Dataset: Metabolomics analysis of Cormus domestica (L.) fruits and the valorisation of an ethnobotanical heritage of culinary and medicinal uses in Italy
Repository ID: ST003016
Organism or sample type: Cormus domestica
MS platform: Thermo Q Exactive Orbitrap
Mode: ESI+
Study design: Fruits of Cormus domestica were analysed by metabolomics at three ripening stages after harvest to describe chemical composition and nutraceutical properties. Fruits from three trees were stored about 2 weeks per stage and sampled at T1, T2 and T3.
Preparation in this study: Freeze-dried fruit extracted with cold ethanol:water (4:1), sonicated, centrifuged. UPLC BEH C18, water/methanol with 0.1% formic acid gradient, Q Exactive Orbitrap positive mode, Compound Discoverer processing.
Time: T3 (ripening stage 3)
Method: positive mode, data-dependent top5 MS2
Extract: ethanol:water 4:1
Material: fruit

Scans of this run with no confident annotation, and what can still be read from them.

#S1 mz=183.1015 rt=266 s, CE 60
57.034 16 C3H5O+
61.029 14 C2H5O2+
69.034 100 C4H5O+
83.049 32 C5H7O+
85.028 29 C4H5O2+ loss of C6H10O
95.086 20 C7H11+ loss of C3H4O3
99.044 10 C5H7O2+ loss of C5H8O
111.044 19 C6H7O2+ loss of C4H8O
123.080 44 C8H11O+ loss of C2H4O2
129.055 15 C6H9O3+ loss of C4H6
Best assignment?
C10H15O3+; most likely C10H14O3 as [M+H]+. No structure assigned. Estimated probability 0.76. The spectrum may be mixed.

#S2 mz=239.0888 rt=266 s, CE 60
55.054 11 C4H7+
67.054 13 C5H7+
89.060 25 C4H9O2+
91.054 22 C7H7+
98.984 14
123.042 23 C5H8NaO2+
181.084 99 C8H14NaO3+ loss of C2H2O2
193.084 40 C9H14NaO3+ loss of CH2O2
221.079 14 C10H14NaO4+ loss of H2O
239.089 100 C10H16NaO5+ precursor
Best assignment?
Best ion formula, uncertain: C10H16NaO5+. Estimated probability 0.59.

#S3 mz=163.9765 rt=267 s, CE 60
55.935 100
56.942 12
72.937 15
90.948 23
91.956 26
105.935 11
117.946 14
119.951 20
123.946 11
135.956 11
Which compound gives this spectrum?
Likely inorganic or metal-containing ion. Estimated probability 0.80.

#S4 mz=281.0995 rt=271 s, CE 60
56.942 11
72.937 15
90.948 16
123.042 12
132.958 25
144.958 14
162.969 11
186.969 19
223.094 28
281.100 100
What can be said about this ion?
C12H18NaO6+; most likely C12H18O6 as [M+Na]+. No structure assigned.

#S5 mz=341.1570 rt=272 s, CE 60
66.901 4
150.927 5
170.189 6
179.071 8 C10H11O3+
181.085 10
183.063 31 C7H12NaO4+
209.079 100 C9H14NaO4+
341.158 33 C15H26NaO7+ precursor
What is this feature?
C15H26NaO7+; most likely C15H26O7 as [M+Na]+. No structure assigned. Estimated probability 0.75.

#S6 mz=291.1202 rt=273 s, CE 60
69.034 5 C4H5O+
85.029 8 C4H5O2+
91.054 5 C7H7+
126.955 5
133.065 10 C9H9O+
161.060 13 C10H9O2+
233.079 100 C11H14NaO4+ loss of C3H6O
291.121 67 C14H20NaO5+ precursor
What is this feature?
C14H20NaO5+; most likely C14H20O5 as [M+Na]+. No structure assigned. Estimated probability 0.71.

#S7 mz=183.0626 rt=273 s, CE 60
57.034 17 C3H5O+
61.029 16 C2H5O2+
69.034 100 C4H5O+
83.049 30 C5H7O+
85.028 25 C4H5O2+ loss of C3H7NaO2
95.086 12
99.044 12 C5H7O2+ loss of C2H5NaO2
111.044 17 C6H7O2+ loss of CH5NaO2
123.081 25
129.055 13 C6H9O3+ loss of CH3NaO
Identity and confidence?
Best ion formula, uncertain: C7H12NaO4+. Estimated probability 0.54. The spectrum may be mixed.

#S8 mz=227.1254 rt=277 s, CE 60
79.054 1 C6H7+
91.055 1 C7H7+
93.070 1 C7H9+
107.086 1 C8H11+
109.065 1 C7H9O+
121.101 1 C9H13+
123.080 1 C8H11O+
149.096 1 C10H13O+ loss of H7NaO3
167.107 1 C10H15O2+ loss of H5NaO2
227.126 100 C10H20NaO4+ precursor
Best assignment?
C10H20NaO4+; most likely C10H20O4 as [M+Na]+. No structure assigned. This scan alone may not settle the call. Estimated probability 0.86.
